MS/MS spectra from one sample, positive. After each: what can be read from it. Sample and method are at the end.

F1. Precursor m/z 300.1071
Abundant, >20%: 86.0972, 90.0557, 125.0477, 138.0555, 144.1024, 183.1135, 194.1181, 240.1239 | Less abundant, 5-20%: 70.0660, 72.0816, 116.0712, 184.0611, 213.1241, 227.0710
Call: Losses from the precursor: C6H10O5 to 138.0555. Low-mass fragments fit 144.1024 C7H14NO2+, 138.0555 C7H8NO2+, 116.0712 C5H10NO2+, 90.0557 C3H8NO2+, 86.0972 C5H12N+, 72.0816 C4H10N+, 70.0660 C4H8N+. No formula scored well. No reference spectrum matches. RT = 6.3 min

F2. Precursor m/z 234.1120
Abundant, >20%: 188.0708 [C11H10NO2+ loss of C2H6O], 206.0816 [C11H12NO3+ loss of C2H4], 234.1128 [C13H16NO3+ precursor] | Less abundant, 5-20%: 70.0659 [C4H8N+], 72.0815 [C4H10N+], 86.0971 [C5H12N+], 110.0714, 121.0289 [C7H5O2+], 140.0345 [C6H6NO3+ loss of C7H10], 188.1267, 216.0656, 216.1023 [C13H14NO2+ loss of H2O], 216.1232, 216.1595
Call: Ion C13H16NO3+, likely [M+H]+ of C13H15NO3; structure open. (p = 0.81). RT = 6.2 min

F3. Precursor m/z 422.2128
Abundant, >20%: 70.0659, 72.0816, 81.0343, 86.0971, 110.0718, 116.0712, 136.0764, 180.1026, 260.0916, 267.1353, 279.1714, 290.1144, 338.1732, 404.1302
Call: Low-mass fragments fit 136.0764 C8H10NO+, 116.0712 C5H10NO2+, 110.0718 C5H8N3+, 86.0971 C5H12N+, 81.0343 C5H5O+, 72.0816 C4H10N+, 70.0659 C4H8N+. No formula scored well. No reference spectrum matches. RT = 6.4 min

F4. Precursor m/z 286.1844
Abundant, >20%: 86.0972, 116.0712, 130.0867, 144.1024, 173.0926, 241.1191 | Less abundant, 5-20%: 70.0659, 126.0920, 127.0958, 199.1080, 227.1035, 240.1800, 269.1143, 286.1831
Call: Losses from the precursor: CH2O2 to 240.1800. Low-mass fragments fit 144.1024 C7H14NO2+, 130.0867 C6H12NO2+, 126.0920 C7H12NO+, 116.0712 C5H10NO2+, 86.0972 C5H12N+, 70.0659 C4H8N+. No formula scored well. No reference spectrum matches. RT = 6.3 min

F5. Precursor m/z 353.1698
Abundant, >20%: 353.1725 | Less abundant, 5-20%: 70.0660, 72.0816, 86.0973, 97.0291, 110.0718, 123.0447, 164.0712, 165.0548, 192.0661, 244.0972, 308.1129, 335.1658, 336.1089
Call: Losses from the precursor: C2H7N to 308.1129. Low-mass fragments fit 123.0447 C7H7O2+, 110.0718 C5H8N3+, 97.0291 C5H5O2+, 86.0973 C5H12N+, 72.0816 C4H10N+, 70.0660 C4H8N+. No formula scored well. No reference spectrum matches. RT = 6.2 min

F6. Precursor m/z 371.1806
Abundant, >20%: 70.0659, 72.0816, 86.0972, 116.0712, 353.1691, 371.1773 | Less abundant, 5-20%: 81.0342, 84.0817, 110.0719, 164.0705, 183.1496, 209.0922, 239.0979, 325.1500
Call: Low-mass fragments fit 116.0712 C5H10NO2+, 110.0719 C5H8N3+, 86.0972 C5H12N+, 84.0817 C5H10N+, 81.0342 C5H5O+, 72.0816 C4H10N+, 70.0659 C4H8N+. No formula scored well. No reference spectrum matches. RT = 6.4 min

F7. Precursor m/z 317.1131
Abundant, >20%: 70.0659 [C4H8N+], 86.0972, 96.0451 [C5H6NO+], 121.0653 [C8H9O+], 123.0447 [C7H7O2+], 125.0477 [C6H7NO2+•], 147.0445 [C9H7O2+], 180.0660 [C9H10NO3+], 194.1181, 222.0769 [C11H12NO4+ loss of C5H5NO], 240.1240, 272.1500, 300.1461, 317.1143 [C16H17N2O5+ precursor]
Call: Ion formula probably C16H17N2O5+. (p = 0.54). RT = 6.2 min

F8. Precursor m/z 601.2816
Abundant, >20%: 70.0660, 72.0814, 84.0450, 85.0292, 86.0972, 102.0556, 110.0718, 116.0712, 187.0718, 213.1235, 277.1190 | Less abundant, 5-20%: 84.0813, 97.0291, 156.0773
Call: Low-mass fragments fit 156.0773 C6H10N3O2+, 116.0712 C5H10NO2+, 110.0718 C5H8N3+, 102.0556 C4H8NO2+, 97.0291 C5H5O2+, 86.0972 C5H12N+, 85.0292 C4H5O2+, 84.0813 C5H10N+, 84.0450 C4H6NO+, 72.0814 C4H10N+, 70.0660 C4H8N+. No formula scored well. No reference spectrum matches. RT = 6.3 min

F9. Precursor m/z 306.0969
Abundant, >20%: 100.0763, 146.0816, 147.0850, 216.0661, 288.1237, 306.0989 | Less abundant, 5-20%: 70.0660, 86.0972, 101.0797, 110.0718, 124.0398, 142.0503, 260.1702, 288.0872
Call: Losses from the precursor: H2O to 288.0872. Low-mass fragments fit 146.0816 C6H12NO3+, 142.0503 C6H8NO3+, 124.0398 C6H6NO2+, 110.0718 C5H8N3+, 100.0763 C5H10NO+, 86.0972 C5H12N+, 70.0660 C4H8N+. No formula scored well. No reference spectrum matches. RT = 6.5 min

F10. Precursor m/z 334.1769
Abundant, >20%: 70.0659 [C4H8N+], 72.0816 [C4H10N+], 81.0342 [C5H5O+], 84.0815 [C5H10N+], 86.0972 [C5H12N+], 110.0718 [C5H8N3+], 156.0773 [C6H10N3O2+], 180.0659 [C9H10NO3+], 259.1447 [C15H19N2O2+ loss of C2H5NO2], 288.1696, 316.1207, 316.1665 [C17H22N3O3+ loss of H2O], 334.1759 [C17H24N3O4+ precursor] | Less abundant, 5-20%: 317.1515 [C17H21N2O4+ loss of NH3]
Call: Ion C17H24N3O4+, likely [M+H]+ of C17H23N3O4; structure open. (p = 0.71). RT = 6.1 min

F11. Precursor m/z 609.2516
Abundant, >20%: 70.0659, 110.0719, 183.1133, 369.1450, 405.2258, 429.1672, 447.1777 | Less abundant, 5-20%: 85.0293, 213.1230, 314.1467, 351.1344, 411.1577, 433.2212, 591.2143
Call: Losses from the precursor: C6H8O6 to 433.2212. Low-mass fragments fit 110.0719 C5H8N3+, 85.0293 C4H5O2+, 70.0659 C4H8N+. No formula scored well. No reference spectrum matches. RT = 6.3 min

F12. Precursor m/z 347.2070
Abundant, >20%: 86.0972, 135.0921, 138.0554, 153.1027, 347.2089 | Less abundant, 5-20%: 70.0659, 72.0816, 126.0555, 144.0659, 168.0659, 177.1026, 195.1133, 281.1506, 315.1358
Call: Low-mass fragments fit 153.1027 C8H13N2O+, 144.0659 C6H10NO3+, 138.0554 C7H8NO2+, 135.0921 C8H11N2+, 126.0555 C6H8NO2+, 86.0972 C5H12N+, 72.0816 C4H10N+, 70.0659 C4H8N+. Candidate ion formulas, none certain: C18H27N4O3+, score 0.16. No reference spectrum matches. RT = 6.3 min

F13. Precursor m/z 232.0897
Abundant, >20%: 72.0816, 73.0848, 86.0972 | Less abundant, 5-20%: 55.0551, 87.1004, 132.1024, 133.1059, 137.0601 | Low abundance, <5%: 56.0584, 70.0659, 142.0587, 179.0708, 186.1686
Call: No formula scored well. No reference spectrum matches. RT = 6.3 min

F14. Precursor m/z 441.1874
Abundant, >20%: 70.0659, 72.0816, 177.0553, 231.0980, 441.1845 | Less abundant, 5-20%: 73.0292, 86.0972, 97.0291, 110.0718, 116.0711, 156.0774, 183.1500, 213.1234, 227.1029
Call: Low-mass fragments fit 156.0774 C6H10N3O2+, 116.0711 C5H10NO2+, 110.0718 C5H8N3+, 97.0291 C5H5O2+, 86.0972 C5H12N+, 73.0292 C3H5O2+, 72.0816 C4H10N+, 70.0659 C4H8N+. Candidate ion formulas, none certain: C21H25N6O5+, score 0.14. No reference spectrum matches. RT = 6.4 min

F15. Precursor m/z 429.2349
Abundant, >20%: 70.0660 [C4H8N+], 72.0817 [C4H10N+], 74.0610 [C3H8NO+], 86.0973 [C5H12N+], 110.0717 [C5H8N3+], 120.0814 [C8H10N+], 158.1182 [C8H16NO2+], 221.1292 [C12H17N2O2+], 227.1033 [C10H15N2O4+], 235.1199 [C11H15N4O2+], 245.1139 [C10H17N2O5+], 267.1353 [C13H19N2O4+] | Less abundant, 5-20%: 236.1138 [C9H18NO6+], 345.1446
Call: Ion formula probably C19H33N4O7+. This ion alone may not settle the call. (p = 0.70). RT = 6.5 min

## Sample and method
Source given for the study: cereal vinegar sediment (food)
Instrument: Q Exactive HF-X
Extract: 80% methanol
Material: cereal vinegar sediment
Method: positive mode, HSS T3, Q Exactive HF-X
Data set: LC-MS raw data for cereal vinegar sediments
Tags: cereal vinegar sediment, LC-MS
Accession: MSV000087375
